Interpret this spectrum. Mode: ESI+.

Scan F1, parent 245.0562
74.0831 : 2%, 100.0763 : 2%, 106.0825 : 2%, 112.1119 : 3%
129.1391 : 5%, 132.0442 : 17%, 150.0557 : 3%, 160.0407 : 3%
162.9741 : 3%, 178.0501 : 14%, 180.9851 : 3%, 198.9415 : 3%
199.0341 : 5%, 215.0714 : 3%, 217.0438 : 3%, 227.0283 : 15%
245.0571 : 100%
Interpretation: Not annotated. It comes off at 7.0 min.

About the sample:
Acquired on: Q Exactive
Preparation in this study: Pooled natural product library plates 8, 10, 18, 20 and 28 analysed by LC-MS/MS on a Q Exactive with varying in-source fragmentation energies and ddMS2 collision energies.
Study design: Benchmarking dataset of NIH natural product library plates pooled and run on a Q Exactive. Runs vary in in-source fragmentation energy and MS2 collision energy. No biological groups are compared.
Material: NIH natural products library pooled plates 8, 10, 18, 20, 28
Method: ddMS2 collision energy 10 eV with in-source fragmentation
Run type: standard
Data set: IIN - Benchmarking dataset - NIH Natural Products - Dilutions and in-source fragmentation experiments
Keywords: Benchmarking
